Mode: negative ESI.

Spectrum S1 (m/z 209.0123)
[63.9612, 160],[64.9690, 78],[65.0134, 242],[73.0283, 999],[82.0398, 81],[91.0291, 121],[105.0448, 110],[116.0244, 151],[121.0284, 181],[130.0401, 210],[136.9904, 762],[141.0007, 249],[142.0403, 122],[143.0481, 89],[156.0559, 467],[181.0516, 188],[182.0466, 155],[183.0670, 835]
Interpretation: Unknown.

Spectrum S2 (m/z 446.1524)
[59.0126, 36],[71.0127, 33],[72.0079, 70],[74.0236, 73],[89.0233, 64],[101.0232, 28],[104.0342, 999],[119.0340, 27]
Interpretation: No confident match or formula.

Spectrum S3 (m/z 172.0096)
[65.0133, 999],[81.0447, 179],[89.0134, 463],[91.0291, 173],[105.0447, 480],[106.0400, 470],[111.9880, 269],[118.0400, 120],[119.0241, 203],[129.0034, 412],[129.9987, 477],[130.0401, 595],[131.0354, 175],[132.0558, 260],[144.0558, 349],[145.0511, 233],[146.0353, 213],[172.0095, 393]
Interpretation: Precursor loses C2H2O to 129.9987, HNCO to 129.0034, C2H4O2 to 111.9880.

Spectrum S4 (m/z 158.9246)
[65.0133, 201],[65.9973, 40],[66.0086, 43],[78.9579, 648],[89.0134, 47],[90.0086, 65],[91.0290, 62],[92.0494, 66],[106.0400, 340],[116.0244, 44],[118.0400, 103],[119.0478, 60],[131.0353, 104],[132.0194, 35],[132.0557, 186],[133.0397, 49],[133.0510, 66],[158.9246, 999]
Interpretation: Possibly a dimer of the ion at 78.9579. Precursor loses HPO3 to 78.9579.

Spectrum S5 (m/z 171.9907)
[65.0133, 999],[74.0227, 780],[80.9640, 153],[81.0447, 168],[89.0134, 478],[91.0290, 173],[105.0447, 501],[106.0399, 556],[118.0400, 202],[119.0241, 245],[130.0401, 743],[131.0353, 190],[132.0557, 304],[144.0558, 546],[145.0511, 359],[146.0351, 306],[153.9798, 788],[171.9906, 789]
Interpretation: Precursor loses H2O to 153.9798.

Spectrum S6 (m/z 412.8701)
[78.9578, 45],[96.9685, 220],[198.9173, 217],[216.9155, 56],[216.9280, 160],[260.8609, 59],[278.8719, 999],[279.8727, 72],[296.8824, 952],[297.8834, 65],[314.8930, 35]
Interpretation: Reads as inorganic or metal-containing ion. Confidence 0.80.

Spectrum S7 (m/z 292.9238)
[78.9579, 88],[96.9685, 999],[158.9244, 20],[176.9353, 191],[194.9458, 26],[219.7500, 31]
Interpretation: Reads as inorganic or metal-containing ion. Confidence 0.80.

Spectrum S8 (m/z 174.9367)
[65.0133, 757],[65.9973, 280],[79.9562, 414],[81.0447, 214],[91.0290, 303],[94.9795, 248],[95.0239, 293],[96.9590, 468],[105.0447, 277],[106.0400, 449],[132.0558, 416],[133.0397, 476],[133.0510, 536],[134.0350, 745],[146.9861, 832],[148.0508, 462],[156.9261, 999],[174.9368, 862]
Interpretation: Precursor loses H2O to 156.9261, SO3 to 94.9795.

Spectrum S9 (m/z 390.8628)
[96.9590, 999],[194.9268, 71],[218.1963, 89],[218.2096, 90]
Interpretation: Reads as inorganic or metal-containing ion. Confidence 0.65.

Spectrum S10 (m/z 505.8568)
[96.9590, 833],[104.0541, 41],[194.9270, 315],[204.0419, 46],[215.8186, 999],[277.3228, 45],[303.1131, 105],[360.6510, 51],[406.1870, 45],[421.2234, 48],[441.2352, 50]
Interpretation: Reads as inorganic or metal-containing ion. Confidence 0.65.

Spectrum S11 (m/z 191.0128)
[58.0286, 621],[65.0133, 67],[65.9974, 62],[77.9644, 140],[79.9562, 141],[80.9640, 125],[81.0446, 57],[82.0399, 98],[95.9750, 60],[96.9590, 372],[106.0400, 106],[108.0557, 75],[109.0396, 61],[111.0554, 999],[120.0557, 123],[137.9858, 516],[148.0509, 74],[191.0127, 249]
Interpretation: Precursor loses SO3 to 111.0554.

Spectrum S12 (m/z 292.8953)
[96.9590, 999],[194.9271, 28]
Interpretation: Reads as inorganic or metal-containing ion. Confidence 0.80.

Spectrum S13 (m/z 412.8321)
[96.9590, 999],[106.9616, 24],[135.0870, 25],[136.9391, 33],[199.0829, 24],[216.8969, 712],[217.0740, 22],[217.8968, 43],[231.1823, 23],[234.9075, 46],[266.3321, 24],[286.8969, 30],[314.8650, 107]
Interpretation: Reads as inorganic or metal-containing ion. Confidence 0.65.

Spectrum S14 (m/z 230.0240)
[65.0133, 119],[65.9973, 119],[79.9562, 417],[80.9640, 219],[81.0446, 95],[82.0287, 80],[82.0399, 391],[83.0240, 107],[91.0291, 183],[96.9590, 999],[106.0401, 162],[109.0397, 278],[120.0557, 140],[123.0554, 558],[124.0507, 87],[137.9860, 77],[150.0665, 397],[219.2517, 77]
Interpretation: Tentative composition C7H8N3O4S-.

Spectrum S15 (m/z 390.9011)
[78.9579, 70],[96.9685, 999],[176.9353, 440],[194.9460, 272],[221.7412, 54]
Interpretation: Reads as inorganic or metal-containing ion. Confidence 0.80.

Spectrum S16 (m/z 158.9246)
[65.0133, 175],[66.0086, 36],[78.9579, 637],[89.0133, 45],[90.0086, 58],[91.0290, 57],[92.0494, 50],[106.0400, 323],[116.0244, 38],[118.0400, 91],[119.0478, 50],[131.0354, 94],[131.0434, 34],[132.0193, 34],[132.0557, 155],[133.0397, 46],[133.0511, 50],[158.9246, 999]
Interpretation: Possibly a dimer of the ion at 78.9579. Precursor loses HPO3 to 78.9579.

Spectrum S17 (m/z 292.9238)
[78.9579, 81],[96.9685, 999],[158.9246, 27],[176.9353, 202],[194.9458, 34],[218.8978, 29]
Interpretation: Reads as inorganic or metal-containing ion. Confidence 0.80.

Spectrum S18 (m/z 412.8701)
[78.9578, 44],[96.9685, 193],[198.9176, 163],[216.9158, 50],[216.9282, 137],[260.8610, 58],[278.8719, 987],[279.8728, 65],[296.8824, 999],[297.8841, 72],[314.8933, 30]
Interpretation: Reads as inorganic or metal-containing ion. Confidence 0.80.

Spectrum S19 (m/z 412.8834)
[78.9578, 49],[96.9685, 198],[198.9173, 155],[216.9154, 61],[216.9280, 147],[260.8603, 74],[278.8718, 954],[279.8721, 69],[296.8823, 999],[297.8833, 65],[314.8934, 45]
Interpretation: Reads as inorganic or metal-containing ion. Confidence 0.80.

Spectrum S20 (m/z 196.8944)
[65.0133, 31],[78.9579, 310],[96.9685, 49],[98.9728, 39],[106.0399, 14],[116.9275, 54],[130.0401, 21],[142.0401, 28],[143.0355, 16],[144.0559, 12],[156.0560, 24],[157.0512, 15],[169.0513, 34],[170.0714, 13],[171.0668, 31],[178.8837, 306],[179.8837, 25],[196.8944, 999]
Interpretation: Reads as inorganic or metal-containing ion. Confidence 0.80.
